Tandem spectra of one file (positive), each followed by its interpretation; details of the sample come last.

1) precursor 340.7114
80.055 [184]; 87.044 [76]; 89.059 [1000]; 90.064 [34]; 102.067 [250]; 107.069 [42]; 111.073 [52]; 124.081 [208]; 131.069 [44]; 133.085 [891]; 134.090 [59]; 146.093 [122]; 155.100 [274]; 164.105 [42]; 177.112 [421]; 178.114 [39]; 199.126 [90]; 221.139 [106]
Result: By mass alone: 89.059 C4H9O2+, 87.044 C4H7O2+. Commonly read as 89.059 (polyethylene glycol unit), though other structures fit. Retention time: 3.2 min.

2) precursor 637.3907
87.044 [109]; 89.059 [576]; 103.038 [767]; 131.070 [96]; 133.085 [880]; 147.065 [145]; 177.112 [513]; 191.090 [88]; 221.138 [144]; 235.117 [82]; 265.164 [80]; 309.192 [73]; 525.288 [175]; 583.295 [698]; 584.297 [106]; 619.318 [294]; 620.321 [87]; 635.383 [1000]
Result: By mass alone: 103.038 C4H7O3+, 89.059 C4H9O2+, 87.044 C4H7O2+. Commonly read as 89.059 (polyethylene glycol unit), though other structures fit. Retention time: 3.1 min.

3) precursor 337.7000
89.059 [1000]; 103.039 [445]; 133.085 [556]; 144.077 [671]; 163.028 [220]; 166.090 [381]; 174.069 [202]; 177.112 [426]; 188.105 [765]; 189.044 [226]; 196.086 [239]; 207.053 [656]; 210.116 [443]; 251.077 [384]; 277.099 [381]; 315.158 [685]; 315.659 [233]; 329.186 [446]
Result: By mass alone: 103.039 C4H7O3+, 89.059 C4H9O2+. Commonly read as 89.059 (polyethylene glycol unit), though other structures fit. Retention time: 3.1 min.

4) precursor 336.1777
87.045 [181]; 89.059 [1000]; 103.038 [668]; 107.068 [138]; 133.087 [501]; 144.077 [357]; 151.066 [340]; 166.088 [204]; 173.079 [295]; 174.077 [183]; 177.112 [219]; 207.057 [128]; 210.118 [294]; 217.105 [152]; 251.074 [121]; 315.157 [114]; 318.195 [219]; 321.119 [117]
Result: By mass alone: 103.038 C4H7O3+, 89.059 C4H9O2+. Commonly read as 89.059 (polyethylene glycol unit), though other structures fit. Retention time: 3.1 min.

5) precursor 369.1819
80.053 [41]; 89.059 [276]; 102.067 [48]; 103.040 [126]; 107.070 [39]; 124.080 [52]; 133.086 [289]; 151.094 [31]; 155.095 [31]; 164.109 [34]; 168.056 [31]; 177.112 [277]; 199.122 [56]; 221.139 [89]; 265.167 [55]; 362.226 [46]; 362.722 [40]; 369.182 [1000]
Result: C21H25N2O4+; most likely C21H24N2O4 as [M+H]+. No structure assigned. This scan alone may not settle the call. Confidence 0.70. Retention time: 3.2 min.
Peak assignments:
- 369.182 precursor
- 199.122 C13H15N2+
- 168.056 C12H8O+•
- 107.070 C4H11O3+

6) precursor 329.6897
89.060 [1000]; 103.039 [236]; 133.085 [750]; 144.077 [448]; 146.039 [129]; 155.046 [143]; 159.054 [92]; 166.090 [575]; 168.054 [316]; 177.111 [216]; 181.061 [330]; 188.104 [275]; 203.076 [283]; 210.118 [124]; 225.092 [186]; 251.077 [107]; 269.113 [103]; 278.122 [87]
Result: By mass alone: 103.039 C4H7O3+, 89.060 C4H9O2+. Commonly read as 89.060 (polyethylene glycol unit), though other structures fit. Retention time: 3.1 min.

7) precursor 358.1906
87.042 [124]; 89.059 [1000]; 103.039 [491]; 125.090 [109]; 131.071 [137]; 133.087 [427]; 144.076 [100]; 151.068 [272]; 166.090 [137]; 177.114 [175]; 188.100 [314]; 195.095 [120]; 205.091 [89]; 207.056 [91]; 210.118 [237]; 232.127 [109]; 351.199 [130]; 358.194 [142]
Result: By mass alone: 144.076 C5H10N3O2+, 131.071 C6H11O3+, 103.039 C4H7O3+, 89.059 C4H9O2+. Commonly read as 89.059 (polyethylene glycol unit), though other structures fit. Retention time: 3.2 min.

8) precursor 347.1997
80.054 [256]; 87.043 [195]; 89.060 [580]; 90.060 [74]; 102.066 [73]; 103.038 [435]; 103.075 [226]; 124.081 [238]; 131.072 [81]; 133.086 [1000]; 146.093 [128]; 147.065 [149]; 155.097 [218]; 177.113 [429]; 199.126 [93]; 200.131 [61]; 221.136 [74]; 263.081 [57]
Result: Likely magnesium adduct ion: MgC18H31N2OS+. Confidence 0.64. Retention time: 3.2 min.

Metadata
Source: Homo sapiens
Instrument: maXis
Study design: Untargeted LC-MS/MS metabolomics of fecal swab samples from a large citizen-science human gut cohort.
Clinical group: unhealthy (not otherwise specified)
Material: feces
Extract: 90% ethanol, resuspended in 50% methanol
Project: AmericanGut3K dataset
MassIVE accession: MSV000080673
